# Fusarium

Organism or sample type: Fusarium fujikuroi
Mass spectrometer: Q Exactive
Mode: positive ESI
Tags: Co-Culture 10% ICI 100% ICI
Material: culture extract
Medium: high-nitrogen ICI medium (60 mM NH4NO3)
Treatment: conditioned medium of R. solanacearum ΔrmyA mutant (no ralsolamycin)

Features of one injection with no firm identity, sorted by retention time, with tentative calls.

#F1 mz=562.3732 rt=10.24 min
intense [above 40% of base peak]:
115.0758 [C6H11O2+] / 117.0551 [C5H9O3+] / 319.2427 / 337.2527 [C24H33O+] / 412.2846 [C26H38NO3+] / 466.3322 [C30H44NO3+ (loss of C2H8O4)] / 528.3320 [C31H46NO6+ (loss of CH6O)]
moderate [10-40%]:
130.0869 [C6H12NO2+] / 209.1335 [C16H17+] / 227.1434 [C16H19O+] / 338.2565 / 394.2739 [C23H38O5+•] / 544.3650 [C32H50NO6+ (loss of H2O)] / 562.3751 [precursor]
What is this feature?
Best ion formula, uncertain: C32H52NO7+. Estimated probability 0.54.

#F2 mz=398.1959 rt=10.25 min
intense [above 40% of base peak]:
105.0706 [C8H9+] / 121.0653 [C8H9O+] / 143.0707
moderate [10-40%]:
73.0658 [C4H9O+] / 101.0605 [C5H9O2+] / 106.0740 / 115.0758 [C6H11O2+] / 121.0289 [C7H5O2+] / 221.0814 [C12H13O4+] / 221.1165 / 297.0397 / 338.1753 [C21H24NO3+ (loss of C2H4O2)] / 363.1440 / 366.1711 [C22H24NO4+ (loss of CH4O)]
Which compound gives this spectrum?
Best ion formula, uncertain: C23H28NO5+. Estimated probability 0.82.

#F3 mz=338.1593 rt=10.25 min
intense [above 40% of base peak]:
105.0706 [C8H9+]
moderate [10-40%]:
111.0446 [C6H7O2+] / 129.0551 [C6H9O3+] / 163.0755 [C10H11O2+] / 185.0812 [C9H13O4+] / 315.1704
faint [below 10%]:
85.0293 [C4H5O2+] / 91.0551 [C7H7+] / 101.0605 [C5H9O2+] / 106.0739 / 107.0861 [C8H11+] / 115.0758 [C6H11O2+] / 171.0656 [C8H11O4+] / 191.1070 [C12H15O2+]
Identity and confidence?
Best ion formula, uncertain: C17H24NO6+. Estimated probability 0.76.

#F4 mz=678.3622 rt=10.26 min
intense [above 40% of base peak]:
135.0809 [C9H11O+] / 209.1175 [C12H17O3+]
moderate [10-40%]:
173.0962 [C12H13O+] / 210.1208 / 325.1803 [C21H25O3+] / 337.2528 [C24H33O+] / 493.2584 [C30H37O6+]
faint [below 10%]:
100.1127 / 115.0761 [C6H11O2+] / 136.0843 / 143.0706 / 326.1818 / 335.2371 [C24H31O+] / 494.2642
Best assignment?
[M+NH4]+ of C39H48O9; best candidate, uncertain: CC(C)(c1ccc(OCC(O)CO)cc1)c1ccc(OCC(O)COc2ccc(C(C)(C)c3ccc(OCC(O)CO)cc3)cc2)cc1. Estimated probability 0.54.
Candidates for C39H48O9 [M+NH4]+, with the chance of each: CC(C)(c1ccc(OCC(O)CO)cc1)c1ccc(OCC(O)COc2ccc(C(C)(C)c3ccc(OCC(O)CO)cc3)cc2)cc1 (0.54); COC(O)COc1ccc(C(C)(C)c2ccc(OCC(O)COc3ccc(C(C)(C)c4ccc(OCC(O)OC)cc4)cc3)cc2)cc1 (0.09); none of these (0.37)

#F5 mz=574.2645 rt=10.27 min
intense [above 40% of base peak]:
73.0658 [C4H9O+] / 101.0604 [C5H9O2+] / 143.0706 / 170.0448 [C7H8NO4+] / 211.1121 [C15H15O+] / 213.1279 [C15H17O+] / 239.1066 [C16H15O2+] / 487.3040
moderate [10-40%]:
241.1232 [C16H17O2+] / 288.1391 [C20H18NO+] / 318.1487 [C21H20NO2+] / 336.1595 [C21H22NO3+] / 337.2531 [C24H33O+] / 485.2793 [C28H39NO6+•]
Which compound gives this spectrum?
C30H40NO10+; most likely C30H39NO10 as [M+H]+. No structure assigned. Estimated probability 0.86.

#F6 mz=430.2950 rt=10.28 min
intense [above 40% of base peak]:
76.0404 [C2H6NO2+] / 89.0606 / 100.1129 [C6H14N+] / 101.0605 [C5H9O2+] / 105.0706 [C8H9+] / 115.0758 [C6H11O2+] / 129.0552 [C6H9O3+] / 143.0707 / 321.2586 [C24H33+] / 335.2370 [C24H31O+ (loss of C2H9NO3)] / 337.2531 [C24H33O+ (loss of C2H7NO3)] / 339.2685 [C24H35O+ (loss of C2H5NO3)] / 353.2473 [C24H33O2+ (loss of C2H7NO2)] / 412.2845 [C26H38NO3+ (loss of H2O)]
Which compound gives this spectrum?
Tentatively glycocholic acid, CC(CCC(=O)NCC(=O)O)C1CCC2C3C(O)CC4CC(O)CCC4(C)C3CC(O)C12C or a related isomer (C26H43NO6, [M+H-2H2O]+). Estimated probability 0.53.

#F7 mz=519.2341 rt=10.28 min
intense [above 40% of base peak]:
76.0403 [C2H6NO2+] / 335.2373 [C24H31O+] / 337.2525 [C24H33O+]
moderate [10-40%]:
89.0606 [C4H9O2+] / 101.0605 [C5H9O2+] / 105.0707 [C8H9+] / 115.0761 [C6H11O2+] / 143.0706 / 158.0815 [C7H12NO3+] / 265.1227 [C18H17O2+] / 336.2406 / 355.2633 [C24H35O2+] / 412.2847 / 414.2995
Annotation?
Best ion formula, uncertain: C26H35N2O9+. Another ion of the same compound would help confirm this. Estimated probability 0.55.

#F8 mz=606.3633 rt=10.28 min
intense [above 40% of base peak]:
143.0707 / 319.2423 [C24H31+] / 335.2372 [C24H31O+] / 337.2526 [C24H33O+] / 412.2846 [C26H38NO3+]
moderate [10-40%]:
76.0403 [C2H6NO2+] / 158.0815 [C7H12NO3+] / 209.1328 [C16H17+] / 218.1024 [C9H16NO5+] / 227.1434 [C16H19O+] / 317.2270 [C24H29+] / 336.2407 / 410.2689 [C26H36NO3+] / 428.2792
What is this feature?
C33H52NO9+; most likely C33H51NO9 as [M+H]+. No structure assigned. Estimated probability 0.86.

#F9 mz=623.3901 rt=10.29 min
intense [above 40% of base peak]:
143.0706 / 218.1026 [C9H16NO5+] / 335.2371 [C24H31O+] / 337.2526 [C24H33O+] / 412.2847 [C26H38NO3+] / 466.3320 [C30H44NO3+]
moderate [10-40%]:
227.1433 [C16H19O+] / 319.2424 [C24H31+] / 336.2406 / 353.2475 [C24H33O2+] / 410.2690 [C23H38O6+•] / 428.2797 [C26H38NO4+] / 484.3435 [C30H46NO4+] / 554.3468
Identity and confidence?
C33H55N2O9+; most likely C33H51NO9 as [M+NH4]+. No structure assigned. Estimated probability 0.82.

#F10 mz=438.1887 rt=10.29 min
intense [above 40% of base peak]:
161.1076 / 438.1888 [precursor]
moderate [10-40%]:
67.0553 [C5H7+] / 73.0659 [C4H9O+] / 81.0708 [C6H9+] / 95.0864 [C7H11+] / 105.0706 [C8H9+] / 109.1018 [C8H13+] / 115.0758 [C6H11O2+] / 117.0550 [C5H9O3+] / 123.1174 [C9H15+] / 143.0707 / 274.1050 [C13H17NNaO4+] / 279.2320
What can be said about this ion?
C23H29NNaO6+; most likely C23H29NO6 as [M+Na]+. No structure assigned. Another ion of the same compound would help confirm this. Estimated probability 0.82.

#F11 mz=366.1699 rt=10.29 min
intense [above 40% of base peak]:
105.0705 [C8H9+] / 115.0759 [C6H11O2+] / 143.0706
moderate [10-40%]:
71.0866 [C5H11+] / 73.0658 [C4H9O+] / 95.0863 [C7H11+] / 101.0605 [C5H9O2+] / 121.1017 [C9H13+] / 135.0809 [C9H11O+] / 144.0738 / 187.0968 [C9H15O4+] / 213.1276 [C15H17O+] / 294.1682 / 366.1699 [precursor]
Annotation?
Best ion formula, uncertain: C22H24NO4+. Estimated probability 0.82.

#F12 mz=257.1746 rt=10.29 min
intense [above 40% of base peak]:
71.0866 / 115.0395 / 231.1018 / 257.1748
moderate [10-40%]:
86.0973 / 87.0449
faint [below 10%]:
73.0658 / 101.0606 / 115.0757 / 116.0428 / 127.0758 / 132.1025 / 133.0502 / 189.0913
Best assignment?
By mass alone: 115.0395 C5H7O3+, 101.0606 C5H9O2+, 87.0449 C4H7O2+, 86.0973 C5H12N+, 71.0866 C5H11+.

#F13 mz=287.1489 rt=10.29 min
intense [above 40% of base peak]:
69.0709 [C5H9+] / 73.0658 [C4H9O+] / 89.0242 [C3H5O3+] / 101.0604 [C5H9O2+] / 115.0758 [C6H11O2+] / 129.0552 [C6H9O3+] / 173.0812 [C8H13O4+]
moderate [10-40%]:
57.0710 [C4H9+] / 71.0866 [C5H11+] / 101.0241 [C4H5O3+] / 111.0446 [C6H7O2+] / 115.0395 [C5H7O3+] / 155.0704 [C8H11O3+] / 189.0762 [C8H13O5+ (loss of C6H10O)]
Annotation?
Best ion formula, uncertain: C14H23O6+. Estimated probability 0.82.

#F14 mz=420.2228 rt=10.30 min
intense [above 40% of base peak]:
73.0659 [C4H9O+] / 101.0605 [C5H9O2+] / 115.0759 [C6H11O2+] / 143.0708 / 171.1019 [C9H15O3+] / 183.0658 [C9H11O4+] / 185.1177 [C10H17O3+]
moderate [10-40%]:
85.0656 [C5H9O+] / 97.1022 [C7H13+] / 101.0241 [C4H5O3+] / 105.0707 [C8H9+] / 121.0654 [C8H9O+] / 143.1074 [C8H15O2+] / 201.0761 [C9H13O5+]
Identity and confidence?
Best ion formula, uncertain: C19H34NO9+. Estimated probability 0.56.

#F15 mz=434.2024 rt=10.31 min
intense [above 40% of base peak]:
115.0758 [C6H11O2+] / 143.0707
moderate [10-40%]:
73.0658 [C4H9O+] / 101.0604 [C5H9O2+] / 117.0551 [C5H9O3+] / 135.0657 [C5H11O4+] / 274.1056 [C12H18O7+•]
faint [below 10%]:
100.1128 / 105.0706 [C8H9+] / 116.0793 / 141.0911 [C8H13O2+] / 144.0740 / 171.1022 [C9H15O3+] / 185.1180 [C10H17O3+]
Identity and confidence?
Best ion formula, uncertain: C19H32NO10+. Estimated probability 0.72.

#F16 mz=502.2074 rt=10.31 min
intense [above 40% of base peak]:
100.1130 [C6H14N+] / 101.0605 [C5H9O2+] / 115.0758 [C6H11O2+] / 185.1329 [C14H17+] / 196.0607 [C9H10NO4+] / 198.0768 [C9H12NO4+] / 211.1121 [C15H15O+] / 213.1278 [C15H17O+] / 265.1228 [C18H17O2+] / 318.1492 [C21H20NO2+] / 336.1604 [C21H22NO3+] / 346.1446 [C19H22O6+•] / 364.1560 [C22H22NO4+] / 396.1808 [C23H26NO5+]
Identity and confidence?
C26H32NO9+; most likely C26H31NO9 as [M+H]+. No structure assigned. A better scan would help confirm this. Estimated probability 0.89.

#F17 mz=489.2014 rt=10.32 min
intense [above 40% of base peak]:
453.2252 [C25H34NaO6+ (loss of HCl)] / 489.2033 [precursor]
moderate [10-40%]:
229.0805 / 454.2283
faint [below 10%]:
89.0607 / 100.1129 / 101.0606 [C5H9O2+] / 105.0707 [C8H9+] / 115.0758 [C6H11O2+] / 135.0810 [C9H11O+] / 143.0709 / 157.0861 [C8H13O3+] / 213.1287 [C15H17O+] / 230.0838
Best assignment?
C25H35ClNaO6+; most likely C25H35ClO6 as [M+Na]+. No structure assigned. Likely class: Benzene and substituted derivatives. Estimated probability 0.83.
Candidates for C25H35ClO6 [M+Na]+, with the chance of each: CC(C)(c1ccc(OCC(O)CO)cc1)c1ccc(OCC(O)COCCCCCl)cc1 (in silico) (0.12); CC(C)(c1ccc(OCC(O)CCl)cc1)c1ccc(OCC(O)COCCCCO)cc1 (0.11); none of these (0.77)

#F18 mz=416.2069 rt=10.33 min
intense [above 40% of base peak]:
213.1278 [C15H17O+] / 241.1224 [C16H17O2+]
moderate [10-40%]:
105.0706 [C8H9+] / 109.0654 [C7H9O+] / 157.1013 [C12H13+] / 179.1068 [C11H15O2+] / 185.0971 [C13H13O+] / 185.1328 [C14H17+] / 214.1311 / 242.1264 / 273.1487 [C17H21O3+] / 297.0393 / 338.1752 [C21H24NO3+ (loss of C2H6O3)] / 366.1708 [C22H24NO4+ (loss of CH6O2)]
Identity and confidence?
Tentatively CC=C(C=C(C)C=C(C)C=CC=C(C)C(=O)C1C(=O)NC2(O)CCOC12)C(=O)OC or a related isomer (C23H29NO6, [M+H]+). Estimated probability 0.51.
Candidates for C23H29NO6 [M+H]+, with the chance of each: CC=C(C=C(C)C=C(C)C=CC=C(C)C(=O)C1C(=O)NC2(O)CCOC12)C(=O)OC (0.26); none of these (0.74)

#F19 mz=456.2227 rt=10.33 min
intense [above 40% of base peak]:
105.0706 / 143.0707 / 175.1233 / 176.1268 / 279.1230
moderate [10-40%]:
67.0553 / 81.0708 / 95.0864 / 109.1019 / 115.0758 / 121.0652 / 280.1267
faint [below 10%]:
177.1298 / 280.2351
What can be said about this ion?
By mass alone: 109.1019 C8H13+, 105.0706 C8H9+, 95.0864 C7H11+, 81.0708 C6H9+, 67.0553 C5H7+.

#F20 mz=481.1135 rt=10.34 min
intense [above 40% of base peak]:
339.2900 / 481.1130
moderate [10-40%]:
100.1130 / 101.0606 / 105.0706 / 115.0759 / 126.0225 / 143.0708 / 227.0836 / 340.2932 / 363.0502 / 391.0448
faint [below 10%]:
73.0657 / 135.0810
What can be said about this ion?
By mass alone: 105.0706 C8H9+, 101.0606 C5H9O2+, 100.1130 C6H14N+, 73.0657 C4H9O+.

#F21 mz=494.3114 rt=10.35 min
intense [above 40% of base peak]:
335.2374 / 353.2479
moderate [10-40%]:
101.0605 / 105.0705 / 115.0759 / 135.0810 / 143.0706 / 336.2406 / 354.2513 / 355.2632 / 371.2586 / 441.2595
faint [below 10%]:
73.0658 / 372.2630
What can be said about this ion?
Tentative formulas, best first: C27H44NO7+, score 0.57. Assuming C27H44NO7+: fragment formulas: 371.2586 C24H35O3+, 355.2632 C24H35O2+, 353.2479 C24H33O2+, 335.2374 C24H31O+, 135.0810 C9H11O+, 115.0759 C6H11O2+, 105.0705 C8H9+, 101.0605 C5H9O2+, 73.0658 C4H9O+.

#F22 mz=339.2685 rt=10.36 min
intense [above 40% of base peak]:
105.0706 [C8H9+]
moderate [10-40%]:
101.0604 / 115.0758 / 129.0552 / 143.0706 / 321.2587 [C24H33+ (loss of H2O)] / 339.2684 [precursor]
faint [below 10%]:
73.0658 [C4H9O+] / 106.0740 / 109.0654 [C7H9O+] / 109.1019 [C8H13+] / 111.0446 / 163.0755 / 227.0889
Annotation?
Best ion formula, uncertain: C24H35O+. Possibly formed in the source. Estimated probability 0.80.

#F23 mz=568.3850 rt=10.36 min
intense [above 40% of base peak]:
351.2320 / 369.2427 [C24H33O3+] / 443.2782 [C25H37N3O4+•]
moderate [10-40%]:
86.0610 [C4H8NO+] / 333.2212 / 335.2372 [C24H31O+] / 337.2529 [C24H33O+] / 352.2354 / 353.2471 / 355.2631 / 370.2459 / 429.2997 [C27H41O4+] / 444.2791 / 515.3320
Best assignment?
Best ion formula, uncertain: C32H50N5O4+. Estimated probability 0.56.

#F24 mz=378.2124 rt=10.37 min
intense [above 40% of base peak]:
69.0709 [C5H9+] / 101.0605 [C5H9O2+] / 105.0706 [C8H9+] / 115.0758 [C6H11O2+] / 143.0707 / 157.0862 [C8H13O3+]
moderate [10-40%]:
73.0658 [C4H9O+] / 139.0372 / 143.1070 [C8H15O2+] / 171.1019 [C9H15O3+] / 185.1175 [C10H17O3+] / 201.1124 [C10H17O4+] / 263.1980 / 376.2597
Annotation?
Best ion formula, uncertain: C17H32NO8+. The call may need more than this one scan. Estimated probability 0.58.

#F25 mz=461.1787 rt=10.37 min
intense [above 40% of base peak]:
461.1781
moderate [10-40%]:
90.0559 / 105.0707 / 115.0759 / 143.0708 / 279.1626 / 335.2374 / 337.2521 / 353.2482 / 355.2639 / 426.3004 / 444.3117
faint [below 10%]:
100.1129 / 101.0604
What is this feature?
By mass alone: 105.0707 C8H9+, 101.0604 C5H9O2+, 100.1129 C6H14N+, 90.0559 C3H8NO2+.

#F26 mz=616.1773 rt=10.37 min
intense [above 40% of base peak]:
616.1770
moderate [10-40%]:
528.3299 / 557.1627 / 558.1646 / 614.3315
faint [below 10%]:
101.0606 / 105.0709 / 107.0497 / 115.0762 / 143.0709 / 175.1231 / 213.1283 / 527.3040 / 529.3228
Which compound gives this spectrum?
By mass alone: 115.0762 C6H11O2+, 105.0709 C8H9+, 101.0606 C5H9O2+.

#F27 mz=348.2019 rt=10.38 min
intense [above 40% of base peak]:
105.0706 [C8H9+] / 115.0758 [C6H11O2+] / 143.0707 / 171.1018 [C9H15O3+]
moderate [10-40%]:
73.0658 [C4H9O+] / 97.1019 [C7H13+] / 101.0605 [C5H9O2+] / 111.0448 [C6H7O2+] / 129.0552 [C6H9O3+] / 129.0914 [C7H13O2+] / 199.0969 [C10H15O4+] / 300.1680 / 346.1705
faint [below 10%]:
301.1698
Identity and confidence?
C16H30NO7+; most likely C16H26O7 as [M+NH4]+. No structure assigned. Estimated probability 0.85.

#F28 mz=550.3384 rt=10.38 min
intense [above 40% of base peak]:
335.2376 / 339.2688 [C24H35O+] / 351.2321 / 369.2426 [C24H33O3+] / 414.3005 [C26H40NO3+]
moderate [10-40%]:
90.0558 [C3H8NO2+] / 101.0605 [C5H9O2+] / 105.0706 [C8H9+] / 115.0758 [C6H11O2+] / 143.0706 / 321.2582 [C24H33+] / 333.2213 / 337.2538 [C24H33O+] / 415.3032
Annotation?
C30H48NO8+; most likely C30H47NO8 as [M+H]+. No structure assigned. Likely class: Steroids and steroid derivatives. A better scan would help confirm this. Estimated probability 0.91.
Candidates for C30H47NO8 [M+H]+, with the chance of each: CC(CCC(=O)NCC(=O)O)C1CCC2C3CCC4CC(OC(=O)CCC(=O)O)CCC4(C)C3CC(O)C12C (in silico) (0.14); none of these (0.86)

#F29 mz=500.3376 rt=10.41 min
intense [above 40% of base peak]:
335.2370 [C24H31O+]
moderate [10-40%]:
76.0403 [C2H6NO2+] / 158.0815 [C7H12NO3+] / 199.1484 [C15H19+] / 209.1327 [C16H17+] / 227.1430 [C16H19O+] / 235.1478 [C18H19+] / 253.1589 [C18H21O+] / 317.2266 / 336.2404 / 353.2479 [C24H33O2+] / 410.2690 [C26H36NO3+ (loss of C4H10O2)] / 428.2782
faint [below 10%]:
318.2298
Which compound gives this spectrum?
Best ion formula, uncertain: C30H46NO5+. A better scan would help confirm this. Estimated probability 0.75.
